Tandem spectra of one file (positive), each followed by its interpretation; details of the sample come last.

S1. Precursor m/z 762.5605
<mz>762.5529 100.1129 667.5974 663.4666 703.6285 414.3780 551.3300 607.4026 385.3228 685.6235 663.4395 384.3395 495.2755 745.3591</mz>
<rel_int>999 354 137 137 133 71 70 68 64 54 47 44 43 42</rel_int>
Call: Small ions: 100.1129 C6H14N+. RT 657 s.

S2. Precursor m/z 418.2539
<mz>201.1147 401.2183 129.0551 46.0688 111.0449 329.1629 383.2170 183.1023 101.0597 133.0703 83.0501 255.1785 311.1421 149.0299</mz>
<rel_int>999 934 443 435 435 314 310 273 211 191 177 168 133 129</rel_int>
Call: Mass differences fit H2O + NH3 to 383.2170. Small ions: 83.0501 C5H7O+. RT 659 s.

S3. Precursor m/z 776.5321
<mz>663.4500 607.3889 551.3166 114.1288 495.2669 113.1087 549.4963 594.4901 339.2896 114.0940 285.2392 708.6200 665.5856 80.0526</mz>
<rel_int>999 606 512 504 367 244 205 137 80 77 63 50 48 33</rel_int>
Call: Small ions: 114.1288 C7H16N+, 113.1087 C6H13N2+. RT 656 s.

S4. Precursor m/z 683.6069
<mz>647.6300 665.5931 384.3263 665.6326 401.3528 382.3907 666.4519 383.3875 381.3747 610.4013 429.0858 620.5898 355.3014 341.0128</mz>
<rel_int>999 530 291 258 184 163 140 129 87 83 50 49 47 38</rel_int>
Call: Tentative composition C44H79N2O3+. This ion alone may not settle the call. RT 659 s.

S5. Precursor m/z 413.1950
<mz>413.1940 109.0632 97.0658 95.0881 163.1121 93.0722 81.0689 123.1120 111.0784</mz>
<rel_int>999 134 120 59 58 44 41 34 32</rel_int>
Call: C22H30NaO6+; most likely C22H30O6 as [M+Na]+. No structure assigned. This ion alone may not settle the call. (p = 0.84). RT 657 s.
Fragment ions: 97.0658: C6H9O+ | 109.0632: C5H10NaO+ | 111.0784: C5H12NaO+ | 163.1121: C11H15O+ | 413.1940: C22H30NaO6+ (precursor)

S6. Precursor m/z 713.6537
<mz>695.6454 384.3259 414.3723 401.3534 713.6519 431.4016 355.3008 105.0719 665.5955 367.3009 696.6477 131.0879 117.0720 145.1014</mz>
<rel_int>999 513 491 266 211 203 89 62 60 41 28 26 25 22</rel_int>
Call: Tentative composition C46H85N2O3+. (p = 0.65). RT 657 s.
Fragment ions: 355.3008: C25H39O+ | 367.3009: C26H39O+ | 384.3259: C26H42NO+ | 401.3534: C26H45N2O+ | 414.3723: C28H48NO+ | 431.4016: C28H51N2O+ | 665.5955: C44H77N2O2+ | 695.6454: C46H83N2O2+ | 713.6519: C46H85N2O3+ (precursor)

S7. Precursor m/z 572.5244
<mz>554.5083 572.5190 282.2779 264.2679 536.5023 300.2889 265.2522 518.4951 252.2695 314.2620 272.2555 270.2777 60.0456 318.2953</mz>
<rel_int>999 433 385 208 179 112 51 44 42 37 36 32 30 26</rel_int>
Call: Ion formula C34H70NO5+; adduct and structure open. RT 654 s.

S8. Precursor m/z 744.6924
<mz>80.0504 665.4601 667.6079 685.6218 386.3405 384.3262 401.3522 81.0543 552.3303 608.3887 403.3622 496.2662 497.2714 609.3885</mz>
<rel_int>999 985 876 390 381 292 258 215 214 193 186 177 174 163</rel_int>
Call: Mass differences fit C3H9N to 685.6218. Small ions: 80.0504 C5H6N+. RT 657 s.

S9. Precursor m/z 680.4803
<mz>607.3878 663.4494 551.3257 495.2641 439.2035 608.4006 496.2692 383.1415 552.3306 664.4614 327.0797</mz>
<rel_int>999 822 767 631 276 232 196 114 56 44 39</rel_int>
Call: Likely Tris(2,4-di-tert-butylphenyl)phosphate, CC(C)(C)c1ccc(OP(=O)(Oc2ccc(C(C)(C)C)cc2C(C)(C)C)Oc2ccc(C(C)(C)C)cc2C(C)(C)C)c(C(C)(C)C)c1 (C42H63O4P, [M+NH4]+). Likely class: Organic phosphoric acids and derivatives. (p = 0.71). RT 654 s.
Fragment ions: 383.1415: C22H24O4P+ | 439.2035: C26H32O4P+ | 495.2641: C30H40O4P+ | 551.3257: C34H48O4P+ | 607.3878: C38H56O4P+ | 608.4006: C38H57O4P+•
Ranked candidates for C42H63O4P [M+NH4]+: 0.71 Tris(2,4-di-tert-butylphenyl)phosphate, CC(C)(C)c1ccc(OP(=O)(Oc2ccc(C(C)(C)C)cc2C(C)(C)C)Oc2ccc(C(C)(C)C)cc2C(C)(C)C)c(C(C)(C)C)c1 | 0.04 tris(3,5-ditert-butylphenyl) phosphate, CC(C)(C)c1cc(OP(=O)(Oc2cc(C(C)(C)C)cc(C(C)(C)C)c2)Oc2cc(C(C)(C)C)cc(C(C)(C)C)c2)cc(C(C)(C)C)c1 | 0.25 not listed

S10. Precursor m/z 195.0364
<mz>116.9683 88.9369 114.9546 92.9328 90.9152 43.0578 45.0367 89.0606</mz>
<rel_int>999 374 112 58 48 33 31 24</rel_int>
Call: Likely inorganic or metal-containing ion. (p = 0.80). RT 660 s.

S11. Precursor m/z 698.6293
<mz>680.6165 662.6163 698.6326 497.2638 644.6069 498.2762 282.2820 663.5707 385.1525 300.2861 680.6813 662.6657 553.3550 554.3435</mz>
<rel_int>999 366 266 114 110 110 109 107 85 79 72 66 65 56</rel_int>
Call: C42H84NO6+; most likely C42H83NO6 as [M+H]+. No structure assigned. (p = 0.83). RT 656 s.
Fragment ions: 282.2820: C18H36NO+ | 680.6165: C42H82NO5+ | 698.6326: C42H84NO6+ (precursor)

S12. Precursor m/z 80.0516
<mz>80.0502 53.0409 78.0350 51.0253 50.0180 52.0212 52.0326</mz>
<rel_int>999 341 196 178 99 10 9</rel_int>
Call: Ion formula C5H6N+; adduct and structure open. RT 660 s.

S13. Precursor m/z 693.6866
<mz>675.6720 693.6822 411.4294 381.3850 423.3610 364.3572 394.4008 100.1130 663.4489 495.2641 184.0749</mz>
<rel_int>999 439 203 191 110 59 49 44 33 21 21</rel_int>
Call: Tentative composition C44H89N2O3+. This scan alone may not settle the call. RT 657 s.

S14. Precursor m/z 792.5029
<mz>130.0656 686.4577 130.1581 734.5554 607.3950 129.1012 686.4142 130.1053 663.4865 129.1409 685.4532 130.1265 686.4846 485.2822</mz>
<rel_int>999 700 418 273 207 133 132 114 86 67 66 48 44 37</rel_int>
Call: Small ions: 130.1581 C8H20N+, 130.0656 C9H8N+. Commonly read as 130.0656 (indole methylene), though other structures fit. RT 654 s.

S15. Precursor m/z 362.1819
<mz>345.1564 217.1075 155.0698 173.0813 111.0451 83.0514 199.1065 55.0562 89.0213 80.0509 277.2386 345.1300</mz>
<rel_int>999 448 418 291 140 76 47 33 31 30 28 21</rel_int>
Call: [M+NH4]+ of C16H24O8; best candidate, uncertain: 1,4,11,14-tetraoxacycloicosane-5,10,15,20-tetrone, O=C1CCCCC(=O)OCCOC(=O)CCCCC(=O)OCCO1. Likely class: Carboxylic acids and derivatives. (p = 0.54). RT 659 s.
Fragment ions: 111.0451: C6H7O2+ | 155.0698: C8H11O3+ | 173.0813: C8H13O4+ | 217.1075: C10H17O5+ | 345.1564: C16H25O8+
Ranked candidates for C16H24O8 [M+NH4]+: 0.54 1,4,11,14-tetraoxacycloicosane-5,10,15,20-tetrone, O=C1CCCCC(=O)OCCOC(=O)CCCCC(=O)OCCO1 | 0.03 1,6,11,16-tetraoxacycloicosane-2,5,12,15-tetrone, O=C1CCC(=O)OCCCCOC(=O)CCC(=O)OCCCCO1 | 0.43 not listed

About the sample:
Source given for the study: unidentified soil organisms
Acquired on: TripleTOF 5600
Run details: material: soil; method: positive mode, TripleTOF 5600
Data set: Nitrogen deposition soil samples
